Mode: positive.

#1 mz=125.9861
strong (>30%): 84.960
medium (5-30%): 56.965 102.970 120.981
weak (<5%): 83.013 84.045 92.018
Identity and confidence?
Likely calcium adduct ion: CaC3H4NO2+. Confidence 0.65. Retention time: 5.8 min.

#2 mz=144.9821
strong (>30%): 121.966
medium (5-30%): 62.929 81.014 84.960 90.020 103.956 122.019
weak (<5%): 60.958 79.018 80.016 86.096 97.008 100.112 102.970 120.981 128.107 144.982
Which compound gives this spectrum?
Reads as inorganic or metal-containing ion. Confidence 0.80. Retention time: 5.9 min.

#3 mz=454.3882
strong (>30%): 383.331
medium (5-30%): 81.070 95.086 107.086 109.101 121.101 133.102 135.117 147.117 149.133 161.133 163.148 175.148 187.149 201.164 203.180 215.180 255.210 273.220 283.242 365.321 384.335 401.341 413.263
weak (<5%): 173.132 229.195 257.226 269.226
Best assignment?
Likely 5beta-cholestane-3alpha,7alpha,12alpha,26-tetrol, CC(CO)CCCC(C)C1CCC2C3C(O)CC4CC(O)CCC4(C)C3CC(O)C12C or a close isomer (C27H48O4, [M+NH4]+). Likely class: Steroids and steroid derivatives. Confidence 0.86. Retention time: 5.9 min.
Peak assignments: 81.070 C6H9+; 95.086 C7H11+; 107.086 C8H11+; 109.101 C8H13+; 121.101 C9H13+; 133.102 C10H13+; 135.117 C10H15+; 147.117 C11H15+; 149.133 C11H17+; 161.133 C12H17+; 163.148 C12H19+; 175.148 C13H19+; 187.149 C14H19+; 201.164 C15H21+; 203.180 C15H23+; 215.180 C16H23+; 229.195 C17H25+; 365.321 C27H41+ loss of H11NO4; 383.331 C27H43O+ loss of H9NO3; 401.341 C27H45O2+ loss of 2 H2O + NH3
Structure candidates for C27H48O4 [M+NH4]+, most likely first: Cholestane-3,7,12,25-tetrol, CC(CCCC(C)(C)O)C1CCC2C3C(O)CC4CC(O)CCC4(C)C3CC(O)C12C (11%); 5beta-cholestane-3alpha,7alpha,12alpha,26-tetrol, CC(CO)CCCC(C)C1CCC2C3C(O)CC4CC(O)CCC4(C)C3CC(O)C12C (8%); 5beta-cholestane-3alpha,7alpha,12alpha,24-tetrol, CC(C)C(O)CCC(C)C1CCC2C3C(O)CC4CC(O)CCC4(C)C3CC(O)C12C (5%); 5beta-Cholestane-3alpha,7alpha,12alpha,23-tetrol, CC(C)CC(O)CC(C)C1CCC2C3C(O)CC4CC(O)CCC4(C)C3CC(O)C12C (3%); other (73%)

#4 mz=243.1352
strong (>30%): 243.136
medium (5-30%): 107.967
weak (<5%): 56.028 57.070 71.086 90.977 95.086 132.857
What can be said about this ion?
Composition C14H20NaO2+; not identified further. This ion alone may not settle the call. Retention time: 6.0 min.

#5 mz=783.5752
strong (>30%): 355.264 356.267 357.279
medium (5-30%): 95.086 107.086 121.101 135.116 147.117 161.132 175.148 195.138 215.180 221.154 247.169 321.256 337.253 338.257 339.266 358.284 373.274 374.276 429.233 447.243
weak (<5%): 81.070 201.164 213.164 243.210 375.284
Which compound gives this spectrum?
Tentatively CC(CCC(=O)O)C1CCC2C3C(O)CC4CC(OC(=O)CCC(C)C5CCC6C7C(O)CC8CC(O)CCC8(C)C7CC(O)C56C)CCC4(C)C3CCC12C or a related isomer (C48H78O8, [M+H]+). Confidence 0.51. Retention time: 5.8 min.
Peak assignments: 81.070 C6H9+; 95.086 C7H11+; 107.086 C8H11+; 121.101 C9H13+; 135.116 C10H15+; 147.117 C11H15+; 161.132 C12H17+; 175.148 C13H19+; 195.138 C12H19O2+; 201.164 C15H21+; 213.164 C16H21+; 215.180 C16H23+; 221.154 C14H21O2+; 243.210 C18H27+; 247.169 C16H23O2+; 321.256 C24H33+; 337.253 C24H33O+; 355.264 C24H35O2+; 357.279 C24H37O2+; 373.274 C24H37O3+
Structure candidates for C48H78O8 [M+H]+, most likely first: CC(CCC(=O)O)C1CCC2C3C(O)CC4CC(OC(=O)CCC(C)C5CCC6C7C(O)CC8CC(O)CCC8(C)C7CC(O)C56C)CCC4(C)C3CCC12C (38%); CC(CCC(=O)OC1CCC2(C)C(C1)CC(O)C1C2CC(O)C2(C)C(C(C)CCC(=O)O)CCC12)C1CCC2C3CCC4CC(O)CCC4(C)C3CC(O)C12C (10%); CC(CCC(=O)OC1CCC2(C)C(C1)CC(O)C1C2CC(O)C2(C)C(C(C)CCC(=O)O)CCC12)C1CCC2C3C(O)CC4CC(O)CCC4(C)C3CCC12C (7%); other (45%)

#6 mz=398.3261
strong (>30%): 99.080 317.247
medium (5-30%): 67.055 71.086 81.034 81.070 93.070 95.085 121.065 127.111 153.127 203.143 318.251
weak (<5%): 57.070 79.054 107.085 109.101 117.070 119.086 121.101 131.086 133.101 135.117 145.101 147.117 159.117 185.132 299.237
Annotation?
Likely formula C23H40O4 ([M+NH4]+, ion C23H44NO4+). Confidence 0.87. Retention time: 5.9 min.
Peak assignments: 67.055 C5H7+; 71.086 C5H11+; 81.034 C5H5O+; 81.070 C6H9+; 93.070 C7H9+; 95.085 C7H11+; 99.080 C6H11O+; 107.085 C8H11+; 109.101 C8H13+; 121.065 C8H9O+; 127.111 C8H15O+; 153.127 C10H17O+; 185.132 C14H17+; 203.143 C14H19O+; 317.247 C21H33O2+ loss of C2H11NO2

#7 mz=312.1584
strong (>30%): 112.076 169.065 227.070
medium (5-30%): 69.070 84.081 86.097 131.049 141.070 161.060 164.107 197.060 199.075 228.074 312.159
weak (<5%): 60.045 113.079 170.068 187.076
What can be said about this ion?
[M+H]+ of C19H21NO3, probably Piperettine, O=C(C=CC=CC=Cc1ccc2c(c1)OCO2)N1CCCCC1. Likely class: Benzodioxoles. Confidence 0.72. Retention time: 5.8 min.
Peak assignments: 69.070 C5H9+; 84.081 C5H10N+ tetrahydropyridinium (piperidine type); 86.097 C5H12N+; 112.076 C6H10NO+; 131.049 C9H7O+; 141.070 C11H9+; 161.060 C10H9O2+; 164.107 C10H14NO+; 169.065 C12H9O+; 197.060 C13H9O2+; 199.075 C13H11O2+; 227.070 C14H11O3+ loss of C5H11N; 312.159 C19H22NO3+ (precursor)
Structure candidates for C19H21NO3 [M+H]+, most likely first: Piperettine, O=C(C=CC=CC=Cc1ccc2c(c1)OCO2)N1CCCCC1 (72%); other (28%)

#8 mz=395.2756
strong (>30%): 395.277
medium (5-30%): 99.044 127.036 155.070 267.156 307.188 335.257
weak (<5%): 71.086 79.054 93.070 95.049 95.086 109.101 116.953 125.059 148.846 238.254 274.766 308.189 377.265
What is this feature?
Losses from the precursor: H2O to 377.265. Small ions: 155.070 C8H11O3+, 109.101 C8H13+, 99.044 C5H7O2+, 95.086 C7H11+, 93.070 C7H9+, 79.054 C6H7+, 71.086 C5H11+. Retention time: 5.8 min.

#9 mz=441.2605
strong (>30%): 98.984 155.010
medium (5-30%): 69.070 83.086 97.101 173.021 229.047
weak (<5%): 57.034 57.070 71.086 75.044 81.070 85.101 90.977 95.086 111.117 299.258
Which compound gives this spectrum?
A weak lead: LPG O-14:1, C20H41O8P, [M+H]+. Confidence 0.64. Retention time: 5.9 min.
Peak assignments: 57.034 C3H5O+; 57.070 C4H9+; 69.070 C5H9+; 83.086 C6H11+; 97.101 C7H13+; 98.984 H4O4P+; 111.117 C8H15+; 155.010 C3H8O5P+; 173.021 C3H10O6P+; 229.047 C6H14O7P+

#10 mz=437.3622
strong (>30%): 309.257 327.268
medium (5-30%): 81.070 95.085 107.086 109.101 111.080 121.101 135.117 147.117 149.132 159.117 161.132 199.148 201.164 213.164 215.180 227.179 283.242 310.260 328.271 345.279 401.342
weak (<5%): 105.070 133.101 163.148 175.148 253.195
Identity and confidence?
Likely formula C27H48O4 ([M+H]+, ion C27H49O4+). Much of the strong signal is not assigned to this ion. Retention time: 5.9 min.

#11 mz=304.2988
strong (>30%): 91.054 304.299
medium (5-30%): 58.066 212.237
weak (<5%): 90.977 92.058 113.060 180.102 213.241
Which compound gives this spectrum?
Likely Benzododecinium, CCCCCCCCCCCC[N+](C)(C)Cc1ccccc1 or a close isomer (C21H38N, [M]+). Likely class: Benzene and substituted derivatives. Confidence 0.86. Retention time: 6.0 min.
Peak assignments: 58.066 C3H8N+; 91.054 C7H7+; 212.237 C14H30N+ loss of C7H8; 304.299 C21H38N+ (precursor)
Structure candidates for C21H38N [M]+, most likely first: Benzododecinium, CCCCCCCCCCCC[N+](C)(C)Cc1ccccc1 (86%); other (14%)

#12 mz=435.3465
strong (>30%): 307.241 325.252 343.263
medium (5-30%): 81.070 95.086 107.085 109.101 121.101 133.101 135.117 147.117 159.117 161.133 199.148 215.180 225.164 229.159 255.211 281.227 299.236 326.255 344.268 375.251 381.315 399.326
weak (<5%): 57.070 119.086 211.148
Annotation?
Best ion formula, uncertain: C27H47O4+. Much of the strong signal is not assigned to this ion. Retention time: 6.0 min.

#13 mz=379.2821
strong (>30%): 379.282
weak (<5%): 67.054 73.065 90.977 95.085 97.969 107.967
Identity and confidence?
Best ion formula, uncertain: C21H40NaO4+. This ion alone may not settle the call. Retention time: 6.0 min.

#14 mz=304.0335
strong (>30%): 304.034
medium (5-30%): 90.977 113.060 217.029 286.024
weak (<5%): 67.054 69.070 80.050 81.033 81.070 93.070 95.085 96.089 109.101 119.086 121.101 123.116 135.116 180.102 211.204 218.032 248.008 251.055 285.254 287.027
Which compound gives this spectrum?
Losses from the precursor: H2O to 286.024. Small ions: 113.060 C6H9O2+, 95.085 C7H11+, 81.070 C6H9+, 81.033 C5H5O+, 69.070 C5H9+, 67.054 C5H7+. Ranked ion formulas (unconfirmed): C13H12ClNNaO4+ (score 0.16, explains 71%). Retention time: 5.9 min.

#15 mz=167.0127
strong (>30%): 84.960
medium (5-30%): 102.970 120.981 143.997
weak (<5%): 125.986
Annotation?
Reads as inorganic or metal-containing ion. Confidence 0.80. Retention time: 5.8 min.

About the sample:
Organism or sample type: Homo sapiens
Instrument: Q Exactive
Treatment: stored dry (no buffer)
Material: stool
Method: C18 RP UHPLC positive, Q Exactive
Project: Neurogerm Core buffer-stored samples.
